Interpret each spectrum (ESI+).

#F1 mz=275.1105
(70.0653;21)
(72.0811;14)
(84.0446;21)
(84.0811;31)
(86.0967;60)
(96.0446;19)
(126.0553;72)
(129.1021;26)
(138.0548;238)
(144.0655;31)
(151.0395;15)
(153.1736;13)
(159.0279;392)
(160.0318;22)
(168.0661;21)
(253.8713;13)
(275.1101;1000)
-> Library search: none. Formula: undetermined. By mass alone: 168.0661 C8H10NO3+, 144.0655 C6H10NO3+, 138.0548 C7H8NO2+, 129.1021 C6H13N2O+, 126.0553 C6H8NO2+, 86.0967 C5H12N+, 84.0811 C5H10N+, 84.0446 C4H6NO+, 70.0653 C4H8N+. Often a marker: 86.0967 (leucine or isoleucine immonium); isomers are possible. RT 29 s.

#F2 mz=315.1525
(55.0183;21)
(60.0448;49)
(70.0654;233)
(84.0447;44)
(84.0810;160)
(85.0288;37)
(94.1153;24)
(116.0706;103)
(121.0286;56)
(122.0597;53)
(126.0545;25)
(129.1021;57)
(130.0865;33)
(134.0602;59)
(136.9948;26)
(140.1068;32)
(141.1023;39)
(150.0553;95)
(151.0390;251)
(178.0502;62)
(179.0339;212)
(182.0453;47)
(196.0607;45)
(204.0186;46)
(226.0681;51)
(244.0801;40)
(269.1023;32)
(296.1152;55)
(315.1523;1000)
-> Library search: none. Formula: undetermined. By mass alone: 141.1023 C7H13N2O+, 140.1068 C8H14NO+, 130.0865 C6H12NO2+, 129.1021 C6H13N2O+, 116.0706 C5H10NO2+, 85.0288 C4H5O2+, 84.0810 C5H10N+, 84.0447 C4H6NO+, 70.0654 C4H8N+, 60.0448 C2H6NO+, 55.0183 C3H3O+. Often a marker: 84.0810 (lysine or pipecolate immonium), 84.0447 (glutamate or glutamine fragment), 70.0654 (proline immonium); isomers are possible. RT 19 s.

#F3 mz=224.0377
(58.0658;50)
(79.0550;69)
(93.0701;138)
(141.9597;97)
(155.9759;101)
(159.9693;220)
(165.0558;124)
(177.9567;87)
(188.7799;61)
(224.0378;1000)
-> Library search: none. Formula: undetermined. Neutral losses: C5H8 to 155.9759. By mass alone: 93.0701 C7H9+. RT 171 s.

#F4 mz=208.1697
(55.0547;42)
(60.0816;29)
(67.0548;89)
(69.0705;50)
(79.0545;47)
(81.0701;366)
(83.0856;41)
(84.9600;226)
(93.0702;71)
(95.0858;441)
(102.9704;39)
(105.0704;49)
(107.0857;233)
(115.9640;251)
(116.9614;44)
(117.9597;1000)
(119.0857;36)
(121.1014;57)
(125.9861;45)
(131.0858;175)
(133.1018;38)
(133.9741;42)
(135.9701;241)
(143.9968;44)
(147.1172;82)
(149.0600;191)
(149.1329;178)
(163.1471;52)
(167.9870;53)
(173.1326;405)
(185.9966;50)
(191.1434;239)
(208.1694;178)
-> The ion is C13H22NO+. This ion alone may not settle the call. (p = 0.96). RT 497 s.
Peak assignments: 55.0547 C4H7+; 67.0548 C5H7+; 69.0705 C5H9+; 79.0545 C6H7+; 81.0701 C6H9+; 83.0856 C6H11+; 93.0702 C7H9+; 95.0858 C7H11+; 105.0704 C8H9+; 107.0857 C8H11+; 121.1014 C9H13+; 131.0858 C10H11+; 147.1172 C11H15+; 149.1329 C11H17+; 173.1326 C13H17+; 191.1434 C13H19O+; 208.1694 precursor

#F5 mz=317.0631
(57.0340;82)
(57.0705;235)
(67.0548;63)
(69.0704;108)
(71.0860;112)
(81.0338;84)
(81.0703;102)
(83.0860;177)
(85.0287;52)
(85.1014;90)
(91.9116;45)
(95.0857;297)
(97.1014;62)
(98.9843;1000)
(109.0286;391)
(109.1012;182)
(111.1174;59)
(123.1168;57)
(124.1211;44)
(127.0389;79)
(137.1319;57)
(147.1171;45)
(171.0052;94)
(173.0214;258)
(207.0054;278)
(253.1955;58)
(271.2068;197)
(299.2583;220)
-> Likely formula C9H17O10P ([M+H]+, ion C9H18O10P+). (p = 0.79). RT 375 s.
Peak assignments: 57.0340 C3H5O+; 57.0705 C4H9+; 67.0548 C5H7+; 69.0704 C5H9+; 71.0860 C5H11+; 81.0338 C5H5O+; 81.0703 C6H9+; 83.0860 C6H11+; 85.0287 C4H5O2+; 85.1014 C6H13+; 95.0857 C7H11+; 97.1014 C7H13+; 98.9843 H4O4P+; 109.0286 C6H5O2+; 109.1012 C8H13+; 127.0389 C6H7O3+; 171.0052 C3H8O6P+; 173.0214 C3H10O6P+; 207.0054 C6H8O6P+

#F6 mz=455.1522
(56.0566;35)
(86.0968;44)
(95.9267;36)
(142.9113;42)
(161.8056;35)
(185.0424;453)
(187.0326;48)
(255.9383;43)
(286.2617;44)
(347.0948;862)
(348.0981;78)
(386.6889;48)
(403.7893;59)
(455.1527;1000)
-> Tentative composition C19H28NaO11+. This scan alone may not settle the call. (p = 0.74). RT 135 s.
Peak assignments: 185.0424 C6H10NaO5+; 347.0948 C12H20NaO10+; 455.1527 precursor
Chance of each structure for C19H28O11 [M+Na]+: OCC1OC(OC2C(CO)OC(OCc3ccccc3)C(O)C2O)C(O)C(O)C1O: 0.07; Cc1ccc(OC2OC(COC3OC(CO)C(O)C(O)C3O)C(O)C(O)C2O)cc1 (in silico): 0.03; other: 0.90

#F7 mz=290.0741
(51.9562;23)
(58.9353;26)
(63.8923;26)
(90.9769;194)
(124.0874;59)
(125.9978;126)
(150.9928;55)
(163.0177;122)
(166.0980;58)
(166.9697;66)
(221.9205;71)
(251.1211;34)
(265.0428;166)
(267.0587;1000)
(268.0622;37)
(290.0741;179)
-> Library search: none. Formula: undetermined. By mass alone: 166.0980 C8H12N3O+, 124.0874 C6H10N3+. RT 705 s.

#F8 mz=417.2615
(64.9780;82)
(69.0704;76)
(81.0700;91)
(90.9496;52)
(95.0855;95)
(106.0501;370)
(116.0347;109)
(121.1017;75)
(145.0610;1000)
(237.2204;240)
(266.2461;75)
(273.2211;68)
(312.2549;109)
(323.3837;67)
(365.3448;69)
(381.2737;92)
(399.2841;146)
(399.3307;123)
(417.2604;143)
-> Tentative composition C23H38NaO5+. This ion alone may not settle the call. RT 361 s.

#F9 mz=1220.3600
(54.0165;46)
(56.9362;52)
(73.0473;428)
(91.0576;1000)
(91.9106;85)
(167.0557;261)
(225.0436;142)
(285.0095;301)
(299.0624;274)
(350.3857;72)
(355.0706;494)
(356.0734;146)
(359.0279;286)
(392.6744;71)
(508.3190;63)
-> Reads as siloxane background ion. (p = 0.95). RT 679 s.

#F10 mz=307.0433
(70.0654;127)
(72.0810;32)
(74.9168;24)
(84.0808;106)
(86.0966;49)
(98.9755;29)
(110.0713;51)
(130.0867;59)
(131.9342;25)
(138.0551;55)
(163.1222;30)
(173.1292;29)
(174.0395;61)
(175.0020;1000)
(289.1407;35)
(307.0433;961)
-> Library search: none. Tentative formulas, best first: C8H12N4O7P+ (score 0.26, explains 75%). Neutral losses: C5H8O4 to 175.0020. By mass alone: 130.0867 C6H12NO2+, 110.0713 C5H8N3+, 84.0808 C5H10N+, 70.0654 C4H8N+. RT 21 s.

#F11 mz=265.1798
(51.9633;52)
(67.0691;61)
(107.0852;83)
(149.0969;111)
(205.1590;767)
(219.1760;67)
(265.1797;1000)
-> Likely formula C16H24O3 ([M+H]+, ion C16H25O3+). (p = 0.80). RT 254 s.
Peak assignments: 107.0852 C8H11+; 149.0969 C10H13O+; 205.1590 C14H21O+; 265.1797 precursor

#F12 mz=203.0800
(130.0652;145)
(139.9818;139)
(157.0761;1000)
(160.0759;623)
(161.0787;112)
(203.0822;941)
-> Likely formula C11H10N2O2 ([M+H]+, ion C11H11N2O2+). (p = 0.88). RT 152 s.
Peak assignments: 130.0652 C9H8N+; 157.0761 C10H9N2+; 160.0759 C10H10NO+; 203.0822 precursor

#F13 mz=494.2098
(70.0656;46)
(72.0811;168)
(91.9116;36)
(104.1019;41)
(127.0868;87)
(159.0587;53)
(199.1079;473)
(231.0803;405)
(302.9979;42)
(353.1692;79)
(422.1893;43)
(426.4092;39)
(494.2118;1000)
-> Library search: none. Formula: undetermined. By mass alone: 127.0868 C6H11N2O+, 72.0811 C4H10N+, 70.0656 C4H8N+. RT 23 s.

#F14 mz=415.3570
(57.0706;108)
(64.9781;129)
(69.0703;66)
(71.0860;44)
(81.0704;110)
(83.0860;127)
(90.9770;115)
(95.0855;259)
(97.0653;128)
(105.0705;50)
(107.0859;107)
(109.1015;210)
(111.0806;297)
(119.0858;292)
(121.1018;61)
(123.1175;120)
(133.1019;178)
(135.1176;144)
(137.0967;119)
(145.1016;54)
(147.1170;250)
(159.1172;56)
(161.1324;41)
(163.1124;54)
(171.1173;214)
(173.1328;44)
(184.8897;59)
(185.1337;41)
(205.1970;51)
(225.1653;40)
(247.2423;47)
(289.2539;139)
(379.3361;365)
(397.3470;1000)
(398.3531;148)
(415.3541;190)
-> Likely formula C28H46O2 ([M+H]+, ion C28H47O2+). Likely class: Steroids and steroid derivatives. (p = 0.87). RT 528 s.
Peak assignments: 57.0706 C4H9+; 69.0703 C5H9+; 71.0860 C5H11+; 81.0704 C6H9+; 83.0860 C6H11+; 95.0855 C7H11+; 97.0653 C6H9O+; 105.0705 C8H9+; 107.0859 C8H11+; 109.1015 C8H13+; 111.0806 C7H11O+; 119.0858 C9H11+; 121.1018 C9H13+; 123.1175 C9H15+; 133.1019 C10H13+; 135.1176 C10H15+; 137.0967 C9H13O+; 145.1016 C11H13+; 147.1170 C11H15+; 159.1172 C12H15+; 161.1324 C12H17+; 163.1124 C11H15O+; 171.1173 C13H15+; 173.1328 C13H17+; 247.2423 C18H31+; 289.2539 C20H33O+; 379.3361 C28H43+; 397.3470 C28H45O+; 415.3541 precursor

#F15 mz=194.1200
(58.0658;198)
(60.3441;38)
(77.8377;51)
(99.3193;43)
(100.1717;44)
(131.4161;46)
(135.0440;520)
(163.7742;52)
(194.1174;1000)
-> Likely formula C11H15NO2 ([M+H]+, ion C11H16NO2+). (p = 0.79). RT 648 s.
Peak assignments: 58.0658 C3H8N+; 135.0440 C8H7O2+; 194.1174 precursor

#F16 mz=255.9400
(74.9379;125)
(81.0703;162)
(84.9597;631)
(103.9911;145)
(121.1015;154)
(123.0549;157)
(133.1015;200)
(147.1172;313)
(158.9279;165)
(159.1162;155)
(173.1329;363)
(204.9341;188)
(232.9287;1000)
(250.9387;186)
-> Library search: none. Formula: undetermined. RT 173 s.

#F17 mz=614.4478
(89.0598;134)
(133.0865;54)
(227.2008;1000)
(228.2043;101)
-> [M+NH4]+ of C30H60O11; a weak lead is CCCCCCCCCCCC(=O)OCCOCCOCCOCCOCCOCCOCCOCCOCCO or something close to it. (p = 0.68). RT 402 s.
Peak assignments: 89.0598 C4H9O2+; 133.0865 C6H13O3+; 227.2008 C14H27O2+
Chance of each structure for C30H60O11 [M+NH4]+: CCCCCCCCCCCC(=O)OCCOCCOCCOCCOCCOCCOCCOCCOCCO: 0.68; other: 0.32

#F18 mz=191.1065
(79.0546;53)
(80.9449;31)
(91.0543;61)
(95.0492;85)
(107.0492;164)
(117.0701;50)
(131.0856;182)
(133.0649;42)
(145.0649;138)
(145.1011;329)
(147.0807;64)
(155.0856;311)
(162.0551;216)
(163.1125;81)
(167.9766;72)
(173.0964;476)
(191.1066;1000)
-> The ion is C12H15O2+. This scan alone may not settle the call. (p = 0.98). RT 192 s.
Peak assignments: 79.0546 C6H7+; 91.0543 C7H7+; 95.0492 C6H7O+; 107.0492 C7H7O+; 117.0701 C9H9+; 131.0856 C10H11+; 133.0649 C9H9O+; 145.0649 C10H9O+; 145.1011 C11H13+; 147.0807 C10H11O+; 155.0856 C12H11+; 163.1125 C11H15O+; 173.0964 C12H13O+; 191.1066 precursor

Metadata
Source: Rattus norvegicus
Acquired on: Q Exactive
Preparation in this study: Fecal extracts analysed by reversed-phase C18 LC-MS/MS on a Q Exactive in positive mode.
This injection: treatment: control diet; setting: normal light-dark cycle; material: feces
Dataset: ONR Primary - Rat - fecal
Keywords: ONR, Stool, metabolomics, sleep, GNPS
